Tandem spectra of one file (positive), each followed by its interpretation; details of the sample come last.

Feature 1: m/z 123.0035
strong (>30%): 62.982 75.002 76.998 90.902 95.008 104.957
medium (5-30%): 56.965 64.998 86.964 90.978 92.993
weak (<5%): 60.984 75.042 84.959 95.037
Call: Likely inorganic or metal-containing ion. This scan alone may not settle the call. (p = 0.66). tR 136 s.

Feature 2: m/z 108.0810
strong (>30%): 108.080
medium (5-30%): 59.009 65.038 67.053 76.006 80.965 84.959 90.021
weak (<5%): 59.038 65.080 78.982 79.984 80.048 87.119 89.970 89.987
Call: Tentative composition C7H10N+. tR 153 s.

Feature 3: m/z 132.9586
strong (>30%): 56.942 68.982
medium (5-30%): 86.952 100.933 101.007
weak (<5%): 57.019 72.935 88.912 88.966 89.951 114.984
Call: Likely inorganic or metal-containing ion. (p = 0.80). tR 156 s.

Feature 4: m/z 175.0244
strong (>30%): 68.997 [C3HO2+] 111.008 [C5H3O3+ (loss of CH2O2 + H2O)] 138.965 139.002
medium (5-30%): 56.964 60.057 61.030 [C2H5O2+] 69.955 78.958 84.959 87.008 [C3H3O3+ (loss of C3H4O3)] 98.938 98.975 100.993 102.967 106.978 108.941 112.917 113.963 120.971 128.985 129.018 [C5H5O4+ (loss of CH2O2)] 129.037 136.930 136.951 137.982 147.923 156.964 165.887
weak (<5%): 74.937 106.945 112.981 115.001 118.940 140.005 146.960
Call: C6H7O6+; most likely C6H6O6 as [M+H]+. No structure assigned. This scan alone may not settle the call. (p = 0.77). tR 145 s.

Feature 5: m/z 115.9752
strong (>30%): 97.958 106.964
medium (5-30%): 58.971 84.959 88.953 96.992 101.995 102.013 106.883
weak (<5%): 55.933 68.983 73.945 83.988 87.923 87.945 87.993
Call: Likely inorganic or metal-containing ion. (p = 0.80). tR 134 s.

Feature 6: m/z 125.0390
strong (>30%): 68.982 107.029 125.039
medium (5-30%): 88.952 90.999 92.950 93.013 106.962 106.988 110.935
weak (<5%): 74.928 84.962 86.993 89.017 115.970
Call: Reads as aluminium adduct ion (AlC2H10O4+). (p = 0.56). tR 158 s.

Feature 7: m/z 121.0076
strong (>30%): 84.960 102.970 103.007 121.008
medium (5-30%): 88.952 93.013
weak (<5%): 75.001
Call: Likely inorganic or metal-containing ion. (p = 0.80). tR 154 s.

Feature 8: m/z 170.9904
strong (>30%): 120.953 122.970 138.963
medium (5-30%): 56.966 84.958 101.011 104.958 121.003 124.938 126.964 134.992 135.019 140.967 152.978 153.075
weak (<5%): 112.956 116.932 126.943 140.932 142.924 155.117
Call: Likely inorganic or metal-containing ion. (p = 0.80). tR 156 s.

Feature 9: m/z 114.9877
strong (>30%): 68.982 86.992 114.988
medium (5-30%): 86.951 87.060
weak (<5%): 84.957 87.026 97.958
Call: Likely inorganic or metal-containing ion. This scan alone may not settle the call. (p = 0.62). tR 153 s.

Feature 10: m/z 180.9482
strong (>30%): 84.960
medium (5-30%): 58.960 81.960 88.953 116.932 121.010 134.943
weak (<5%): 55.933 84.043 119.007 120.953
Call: Likely inorganic or metal-containing ion. (p = 0.80). tR 154 s.

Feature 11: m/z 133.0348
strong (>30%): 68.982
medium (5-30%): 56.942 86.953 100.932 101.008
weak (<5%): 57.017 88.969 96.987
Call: Reads as magnesium adduct ion (MgC3H9O4+). (p = 0.74). tR 160 s.

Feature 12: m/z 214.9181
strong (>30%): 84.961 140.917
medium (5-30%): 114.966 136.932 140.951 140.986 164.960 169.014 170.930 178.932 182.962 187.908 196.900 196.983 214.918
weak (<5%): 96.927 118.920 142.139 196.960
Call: Likely inorganic or metal-containing ion. (p = 0.80). tR 135 s.

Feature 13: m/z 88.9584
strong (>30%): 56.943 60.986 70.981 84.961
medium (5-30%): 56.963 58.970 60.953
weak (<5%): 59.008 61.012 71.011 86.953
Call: Likely inorganic or metal-containing ion. (p = 0.80). tR 132 s.

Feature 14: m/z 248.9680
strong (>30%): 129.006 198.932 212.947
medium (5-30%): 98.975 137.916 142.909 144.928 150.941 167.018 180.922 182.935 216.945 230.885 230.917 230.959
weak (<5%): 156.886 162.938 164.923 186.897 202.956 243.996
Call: Likely inorganic or metal-containing ion. (p = 0.80). tR 135 s.

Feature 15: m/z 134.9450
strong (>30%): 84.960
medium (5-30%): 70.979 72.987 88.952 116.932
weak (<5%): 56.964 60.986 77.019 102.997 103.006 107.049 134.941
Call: Likely inorganic or metal-containing ion. (p = 0.80). tR 160 s.

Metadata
Mass spectrometer: 6545 Q-TOF LC/MS
Run type: blank
Study: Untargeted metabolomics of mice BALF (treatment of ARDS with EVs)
